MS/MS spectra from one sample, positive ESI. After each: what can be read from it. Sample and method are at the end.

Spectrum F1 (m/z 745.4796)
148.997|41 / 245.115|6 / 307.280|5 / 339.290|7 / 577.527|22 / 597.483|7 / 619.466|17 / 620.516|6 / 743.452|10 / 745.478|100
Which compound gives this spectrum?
Tentative composition C41H71NaO8P+. This ion alone may not settle the call. RT 614 s.

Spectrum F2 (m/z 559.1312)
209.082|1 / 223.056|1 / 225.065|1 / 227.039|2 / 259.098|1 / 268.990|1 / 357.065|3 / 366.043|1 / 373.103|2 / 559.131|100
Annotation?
Formula: undetermined. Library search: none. RT 604 s.

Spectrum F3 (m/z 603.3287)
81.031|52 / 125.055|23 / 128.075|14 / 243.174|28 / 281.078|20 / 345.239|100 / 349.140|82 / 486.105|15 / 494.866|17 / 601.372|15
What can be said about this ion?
Formula: undetermined. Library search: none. RT 601 s.

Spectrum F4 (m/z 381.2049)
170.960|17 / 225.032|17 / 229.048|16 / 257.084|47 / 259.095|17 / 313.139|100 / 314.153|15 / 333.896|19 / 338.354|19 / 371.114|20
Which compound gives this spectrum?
Tentative composition C22H30NaO4+. This scan alone may not settle the call. Much of the strong signal is not assigned to this ion. RT 614 s.

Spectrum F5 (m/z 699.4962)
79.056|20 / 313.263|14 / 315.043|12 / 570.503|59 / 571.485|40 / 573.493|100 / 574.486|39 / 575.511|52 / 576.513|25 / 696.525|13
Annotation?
Tentative composition C39H72O8P+. This scan alone may not settle the call. RT 598 s.

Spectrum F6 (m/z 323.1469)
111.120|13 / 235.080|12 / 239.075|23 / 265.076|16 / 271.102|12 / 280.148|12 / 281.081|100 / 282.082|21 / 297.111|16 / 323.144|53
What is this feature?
Formula: undetermined. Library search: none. RT 595 s.

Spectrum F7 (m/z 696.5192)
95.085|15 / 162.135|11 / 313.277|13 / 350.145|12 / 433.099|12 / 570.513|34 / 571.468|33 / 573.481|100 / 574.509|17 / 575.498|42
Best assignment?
Low-mass fragments fit 95.085 C7H11+. Formula: undetermined. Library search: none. RT 595 s.

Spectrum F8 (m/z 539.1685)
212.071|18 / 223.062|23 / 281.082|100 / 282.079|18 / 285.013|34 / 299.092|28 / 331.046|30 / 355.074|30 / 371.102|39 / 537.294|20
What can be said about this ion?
Ion formula C30H28NaO8+; adduct and structure open. This scan alone may not settle the call. RT 607 s.

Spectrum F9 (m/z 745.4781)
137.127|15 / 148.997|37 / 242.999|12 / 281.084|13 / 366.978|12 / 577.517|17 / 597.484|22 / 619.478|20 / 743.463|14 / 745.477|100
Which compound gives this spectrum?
Formula: undetermined. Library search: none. RT 617 s.

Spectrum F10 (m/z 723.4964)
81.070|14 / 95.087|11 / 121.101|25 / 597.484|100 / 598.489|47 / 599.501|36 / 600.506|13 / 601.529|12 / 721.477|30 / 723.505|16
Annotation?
Ion C41H72O8P+, likely [M+H]+ of C41H71O8P; structure open. RT 592 s.

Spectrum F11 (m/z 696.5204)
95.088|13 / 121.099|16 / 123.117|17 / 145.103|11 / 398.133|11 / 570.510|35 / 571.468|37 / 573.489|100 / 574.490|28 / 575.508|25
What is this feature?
Low-mass fragments fit 123.117 C9H15+. Formula: undetermined. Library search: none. RT 599 s.

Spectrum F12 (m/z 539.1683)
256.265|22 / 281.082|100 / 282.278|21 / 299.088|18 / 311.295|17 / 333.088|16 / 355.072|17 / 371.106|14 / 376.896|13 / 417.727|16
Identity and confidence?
Tentative composition C30H28NaO8+. RT 608 s.

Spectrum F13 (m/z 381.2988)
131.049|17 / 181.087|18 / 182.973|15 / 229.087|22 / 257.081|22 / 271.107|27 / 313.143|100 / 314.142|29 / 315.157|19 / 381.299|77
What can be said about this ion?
Tentative composition C21H42NaO4+. This ion alone may not settle the call. Much of the strong signal is not assigned to this ion. RT 616 s.

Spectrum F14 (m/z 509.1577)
160.034|8 / 229.091|19 / 251.067|41 = C14H12NaO3+ / 265.083|68 = C15H14NaO3+ / 269.074|17 / 279.134|11 = C17H20NaO2+ / 280.133|14 / 281.077|100 = C15H14NaO4+ / 282.085|12 = C15H15NaO4+• / 299.089|22 = C15H16NaO5+
Identity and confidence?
Ion C29H26NaO7+, likely [M+Na]+ of C29H26O7; structure open. This scan alone may not settle the call. (p = 0.85). RT 592 s.

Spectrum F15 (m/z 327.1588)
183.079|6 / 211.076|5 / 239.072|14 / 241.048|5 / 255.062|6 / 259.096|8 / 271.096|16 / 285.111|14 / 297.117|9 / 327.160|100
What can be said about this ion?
Ion formula C20H23O4+; adduct and structure open. This scan alone may not settle the call. RT 589 s.

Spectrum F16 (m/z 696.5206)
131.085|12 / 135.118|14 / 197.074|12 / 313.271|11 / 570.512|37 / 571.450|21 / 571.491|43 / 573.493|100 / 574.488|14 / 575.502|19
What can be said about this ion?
Low-mass fragments fit 131.085 C10H11+. Formula: undetermined. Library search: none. RT 605 s.

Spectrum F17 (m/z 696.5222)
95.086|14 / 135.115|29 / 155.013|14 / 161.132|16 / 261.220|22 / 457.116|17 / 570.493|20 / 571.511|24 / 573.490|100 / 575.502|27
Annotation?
Low-mass fragments fit 161.132 C12H17+, 95.086 C7H11+. Formula: undetermined. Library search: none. RT 594 s.

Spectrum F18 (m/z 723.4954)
109.102|9 = C8H13+ / 148.997|6 / 261.226|6 / 337.274|8 = C21H37O3+ / 597.487|100 / 598.490|69 / 599.496|27 / 601.516|8 = C39H69O4+ / 721.480|30 / 723.493|16 = C41H72O8P+ (precursor)
What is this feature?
Ion C41H72O8P+, likely [M+H]+ of C41H71O8P; structure open. Class: Glycerophospholipids. (p = 0.88). RT 615 s.
Structure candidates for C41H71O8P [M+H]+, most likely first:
- CCC=CCC=CCC=CCCCCCCCC(=O)OC(COC(=O)CCCCCCCC=CCC=CCCCCC)COP(=O)(O)OCC 30%
- something else 70%

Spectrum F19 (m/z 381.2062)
93.949|9 / 97.101|12 = C7H13+ / 193.085|9 = C11H13O3+ / 203.045|9 / 229.089|9 / 257.082|15 / 313.144|100 = C19H21O4+ (C5H8 lost) / 338.336|10 / 379.172|9 / 381.207|26 = C24H29O4+ (precursor)
Best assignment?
Tentative composition C24H29O4+. (p = 0.57). RT 611 s.

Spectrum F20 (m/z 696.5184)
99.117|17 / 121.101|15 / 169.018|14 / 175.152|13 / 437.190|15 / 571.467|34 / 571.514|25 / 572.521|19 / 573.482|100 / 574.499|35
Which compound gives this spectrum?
Low-mass fragments fit 121.101 C9H13+, 99.117 C7H15+. Formula: undetermined. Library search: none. RT 597 s.

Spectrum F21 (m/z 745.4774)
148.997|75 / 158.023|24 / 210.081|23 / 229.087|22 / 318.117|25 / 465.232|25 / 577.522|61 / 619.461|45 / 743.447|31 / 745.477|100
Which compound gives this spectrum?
Tentative composition C41H71NaO8P+. This ion alone may not settle the call. RT 591 s.

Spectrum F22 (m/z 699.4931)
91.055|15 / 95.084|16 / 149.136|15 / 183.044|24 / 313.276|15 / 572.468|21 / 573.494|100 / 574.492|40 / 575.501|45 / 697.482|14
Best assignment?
Tentative composition C39H72O8P+. This scan alone may not settle the call. RT 593 s.

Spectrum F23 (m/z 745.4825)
148.997|46 = C2H7NaO4P+ / 149.134|20 / 221.116|13 = C11H18NaO3+ / 306.280|18 / 314.940|12 / 467.260|13 / 577.518|82 / 578.533|22 / 743.449|32 / 745.480|100 = C41H71NaO8P+ (precursor)
Identity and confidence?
Tentative composition C41H71NaO8P+. This ion alone may not settle the call. (p = 0.64). RT 589 s.

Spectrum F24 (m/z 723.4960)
135.117|7 = C10H15+ / 227.061|6 / 265.226|6 / 597.488|100 / 598.491|38 / 599.505|20 = C39H67O4+ / 600.515|14 / 601.518|16 = C39H69O4+ / 721.488|19 / 723.502|8 = C41H72O8P+ (precursor)
Best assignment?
Ion C41H72O8P+, likely [M+H]+ of C41H71O8P; structure open. Class: Glycerophospholipids. (p = 0.78). RT 590 s.
Structure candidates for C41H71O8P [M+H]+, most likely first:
- CCC=CCC=CCC=CCC=CCCCCCCCCC(=O)OC(COC(=O)CCCCCCCC=CCCCC)COP(=O)(O)OCC 10%
- CCC=CCC=CCC=CCCCCCCCCCC(=O)OC(COC(=O)CCCCCCCC=CCC=CCCC)COP(=O)(O)OCC 8%
- CCC=CCC=CCC=CCC=CCCCCC(=O)OC(COC(=O)CCCCCCCC=CCCCCCCCC)COP(=O)(O)OCC 8%
- CCC=CCC=CCC=CCCCCCC(=O)OC(COC(=O)CCCCCCCCCC=CCC=CCCCCC)COP(=O)(O)OCC 7%
- CCC=CCC=CCC=CCCCCCCCC(=O)OC(COC(=O)CCCCCCCC=CCC=CCCCCC)COP(=O)(O)OCC 7%
- something else 60%

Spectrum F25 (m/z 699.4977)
148.999|19 / 151.146|11 / 570.516|31 / 571.463|25 / 572.478|21 = C37H64O4+• / 573.489|100 = C37H65O4+ / 574.494|56 = C37H66O4+• / 575.506|78 = C37H67O4+ / 576.508|33 / 577.509|13
What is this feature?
Ion C39H72O8P+, likely [M+H]+ of C39H71O8P; structure open. Class: Glycerophospholipids. (p = 0.77). RT 597 s.
Structure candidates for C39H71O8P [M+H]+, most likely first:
- CCC=CCC=CCC=CCCCCCCCC(=O)OC(COC(=O)CCCCCCCCCCCCCCC)COP(=O)(O)OCC 14%
- CCCCC=CCC=CCCCCCCCC(=O)OC(COC(=O)CCCCCCCC=CCCCCCCC)COP(=O)(O)OCC 7%
- CCCC=CCC=CCCCCCCCC(=O)OC(COC(=O)CCCCCCCC=CCCCCCCCC)COP(=O)(O)OCC 7%
- CCCCCC=CCC=CCCCCCCCC(=O)OC(COC(=O)CCCCCCCC=CCCCCCC)COP(=O)(O)OCC 5%
- CCC=CCC=CCC=CCCCCCCCCCC(=O)OC(COC(=O)CCCCCCCCCCCCC)COP(=O)(O)OCC 4%
- something else 63%

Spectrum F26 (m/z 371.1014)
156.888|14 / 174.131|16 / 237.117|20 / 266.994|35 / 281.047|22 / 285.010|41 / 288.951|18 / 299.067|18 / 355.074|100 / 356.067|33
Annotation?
Formula: undetermined. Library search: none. RT 604 s.

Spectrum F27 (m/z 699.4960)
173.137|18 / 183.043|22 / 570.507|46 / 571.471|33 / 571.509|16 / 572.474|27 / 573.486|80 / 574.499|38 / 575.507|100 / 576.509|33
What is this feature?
Ion formula C39H72O8P+; adduct and structure open. RT 596 s.

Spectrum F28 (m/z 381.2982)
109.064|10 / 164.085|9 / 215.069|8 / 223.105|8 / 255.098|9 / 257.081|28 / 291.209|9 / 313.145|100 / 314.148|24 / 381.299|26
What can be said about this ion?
Ion formula C21H42NaO4+; adduct and structure open. This ion alone may not settle the call. Much of the strong signal is not assigned to this ion. RT 617 s.

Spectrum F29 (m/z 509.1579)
154.044|8 / 251.068|41 = C14H12NaO3+ / 252.077|13 = C16H12O3+• / 265.083|47 = C15H14NaO3+ / 266.093|10 / 269.080|13 = C16H13O4+ / 279.120|12 / 280.131|8 / 281.078|100 = C15H14NaO4+ / 299.091|15 = C17H15O5+
Best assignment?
Ion C29H26NaO7+, likely [M+Na]+ of C29H26O7; structure open. This scan alone may not settle the call. (p = 0.84). RT 591 s.

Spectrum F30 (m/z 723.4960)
93.071|6 / 107.085|6 = C8H11+ / 183.043|10 = C5H12O5P+ / 597.490|100 = C39H65O4+ / 598.491|50 / 599.502|22 = C39H67O4+ / 600.512|7 / 601.511|7 / 721.482|31 / 723.493|23 = C41H72O8P+ (precursor)
Annotation?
Ion C41H72O8P+, likely [M+H]+ of C41H71O8P; structure open. Class: Glycerophospholipids. (p = 0.88). RT 612 s.
Structure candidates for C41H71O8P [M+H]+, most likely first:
- CCC=CCC=CCC=CCCCCCCCC(=O)OC(COC(=O)CCCCCCCC=CCC=CCCCCC)COP(=O)(O)OCC 30%
- something else 70%

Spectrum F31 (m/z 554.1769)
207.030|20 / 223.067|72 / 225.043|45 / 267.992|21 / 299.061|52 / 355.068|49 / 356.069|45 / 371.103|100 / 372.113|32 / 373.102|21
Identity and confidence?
Reads as siloxane background ion. This scan alone may not settle the call. (p = 0.93). RT 605 s.

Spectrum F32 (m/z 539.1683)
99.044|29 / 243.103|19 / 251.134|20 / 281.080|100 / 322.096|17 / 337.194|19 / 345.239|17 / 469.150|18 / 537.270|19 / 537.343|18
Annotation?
Tentative composition C30H28NaO8+. RT 602 s.

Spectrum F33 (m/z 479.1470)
126.059|4 / 137.061|7 / 181.118|4 / 213.057|8 / 250.993|4 / 251.067|100 = C14H12NaO3+ / 252.076|17 = C14H13NaO3+• / 269.079|11 = C14H14NaO4+ / 380.107|4 / 477.313|4
Identity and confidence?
Ion formula C28H24NaO6+; adduct and structure open. This scan alone may not settle the call. (p = 0.97). RT 617 s.

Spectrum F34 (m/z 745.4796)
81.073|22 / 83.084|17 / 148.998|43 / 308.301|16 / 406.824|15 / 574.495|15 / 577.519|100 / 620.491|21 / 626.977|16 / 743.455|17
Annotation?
Tentative composition C41H71NaO8P+. This ion alone may not settle the call. RT 592 s.

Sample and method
Instrument: maXis 4G
Run type: blank
Method: maXis 4G LC-MS
Dataset: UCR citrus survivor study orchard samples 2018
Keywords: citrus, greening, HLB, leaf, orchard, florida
